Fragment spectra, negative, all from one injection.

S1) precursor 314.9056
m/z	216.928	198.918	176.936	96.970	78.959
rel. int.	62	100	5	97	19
Likely inorganic or metal-containing ion. Confidence 0.80.

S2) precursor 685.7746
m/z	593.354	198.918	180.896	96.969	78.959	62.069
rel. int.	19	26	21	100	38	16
Likely inorganic or metal-containing ion. Confidence 0.80.

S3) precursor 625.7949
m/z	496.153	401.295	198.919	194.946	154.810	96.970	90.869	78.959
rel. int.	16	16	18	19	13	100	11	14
Likely inorganic or metal-containing ion. Confidence 0.80.

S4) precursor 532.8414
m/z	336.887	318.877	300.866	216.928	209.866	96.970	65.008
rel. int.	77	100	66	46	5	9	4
Likely inorganic or metal-containing ion. Confidence 0.80.

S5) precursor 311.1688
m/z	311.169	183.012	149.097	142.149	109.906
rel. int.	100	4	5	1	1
assignment	precursor	C8H7O3S-	C10H13O-	-	-
C17H27O3S-; most likely C17H28O3S as [M-H]-. No structure assigned. Confidence 0.89.
Candidates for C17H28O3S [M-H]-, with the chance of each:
  5% 4-undecylbenzenesulfonic acid, CCCCCCCCCCCc1ccc(S(=O)(=O)O)cc1
  3% 1-(4-tert-butylphenoxy)-3-butylsulfinylpropan-2-ol, CCCCS(=O)CC(O)COc1ccc(C(C)(C)C)cc1
  3% 4-undecan-3-ylbenzenesulfonic acid, CCCCCCCCC(CC)c1ccc(S(=O)(=O)O)cc1
  89% other

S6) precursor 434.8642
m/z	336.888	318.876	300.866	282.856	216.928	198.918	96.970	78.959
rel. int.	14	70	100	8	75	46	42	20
Likely inorganic or metal-containing ion. Confidence 0.80.

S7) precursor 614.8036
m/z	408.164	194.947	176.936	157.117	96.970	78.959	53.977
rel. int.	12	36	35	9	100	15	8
Likely inorganic or metal-containing ion. Confidence 0.80.

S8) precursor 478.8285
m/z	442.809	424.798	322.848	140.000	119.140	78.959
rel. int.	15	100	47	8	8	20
Likely inorganic or metal-containing ion. Confidence 0.80.

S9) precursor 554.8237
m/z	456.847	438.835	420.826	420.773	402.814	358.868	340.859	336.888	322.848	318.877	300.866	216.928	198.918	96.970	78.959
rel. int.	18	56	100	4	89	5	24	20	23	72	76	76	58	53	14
Likely inorganic or metal-containing ion. Confidence 0.80.

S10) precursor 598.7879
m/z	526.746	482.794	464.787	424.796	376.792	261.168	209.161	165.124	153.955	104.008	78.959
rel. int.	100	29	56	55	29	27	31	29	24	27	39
Likely inorganic or metal-containing ion. Confidence 0.65.

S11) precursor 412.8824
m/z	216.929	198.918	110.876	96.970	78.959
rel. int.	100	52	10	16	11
Likely inorganic or metal-containing ion. Confidence 0.80.

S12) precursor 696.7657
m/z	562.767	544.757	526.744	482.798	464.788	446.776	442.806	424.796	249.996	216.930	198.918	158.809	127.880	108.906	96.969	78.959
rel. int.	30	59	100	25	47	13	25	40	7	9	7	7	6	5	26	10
Likely inorganic or metal-containing ion. Confidence 0.80.

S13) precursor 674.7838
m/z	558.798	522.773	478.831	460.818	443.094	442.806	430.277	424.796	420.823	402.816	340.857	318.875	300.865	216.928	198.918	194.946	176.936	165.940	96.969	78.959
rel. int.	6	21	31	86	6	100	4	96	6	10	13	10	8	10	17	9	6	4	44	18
Likely inorganic or metal-containing ion. Confidence 0.80.

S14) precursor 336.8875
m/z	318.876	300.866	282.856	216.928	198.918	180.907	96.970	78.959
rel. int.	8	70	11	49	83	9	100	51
Likely inorganic or metal-containing ion. Confidence 0.80.

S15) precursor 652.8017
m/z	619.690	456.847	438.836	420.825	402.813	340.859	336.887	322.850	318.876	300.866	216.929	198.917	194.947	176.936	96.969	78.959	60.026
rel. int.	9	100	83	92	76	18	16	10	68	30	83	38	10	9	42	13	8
Likely inorganic or metal-containing ion. Confidence 0.80.

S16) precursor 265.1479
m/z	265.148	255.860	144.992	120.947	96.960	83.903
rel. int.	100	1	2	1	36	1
assignment	precursor	-	-	-	HO4S-	-
[M-H]- of C12H26O4S; probably Dodecyl sulfate, CCCCCCCCCCCCOS(=O)(=O)O or a near isomer. Likely class: Organic sulfuric acids and derivatives. Confidence 0.76.
Candidates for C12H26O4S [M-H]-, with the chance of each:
  76% Dodecyl sulfate, CCCCCCCCCCCCOS(=O)(=O)O
  24% other

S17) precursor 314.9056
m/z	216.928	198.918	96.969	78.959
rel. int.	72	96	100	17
Likely inorganic or metal-containing ion. Confidence 0.80.

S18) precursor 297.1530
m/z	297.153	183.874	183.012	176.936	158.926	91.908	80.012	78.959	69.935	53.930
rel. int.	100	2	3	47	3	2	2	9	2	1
Likely inorganic or metal-containing ion. Confidence 0.80.

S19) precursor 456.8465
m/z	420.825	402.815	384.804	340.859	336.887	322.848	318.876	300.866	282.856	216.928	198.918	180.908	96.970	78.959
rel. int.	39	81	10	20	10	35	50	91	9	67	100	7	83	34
Likely inorganic or metal-containing ion. Confidence 0.80.

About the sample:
Species: Homo sapiens
Instrument: Thermo Q Exactive Orbitrap
Study design: Lipidomics of LNCaP AI prostate cancer cells, with THEM6 knockout clones studied against control cells. Runs are labelled T0, T1 and T7 across three independent experiments, and in positive and negative polarity.
Preparation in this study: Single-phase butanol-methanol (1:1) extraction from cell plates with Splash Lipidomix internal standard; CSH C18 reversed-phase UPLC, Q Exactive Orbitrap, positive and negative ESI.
Strain: LNCaP AI
Extract: butanol-methanol (1:1)
Method: negative polarity, reversed-phase C18
Material: LNCaP AI cells
Title: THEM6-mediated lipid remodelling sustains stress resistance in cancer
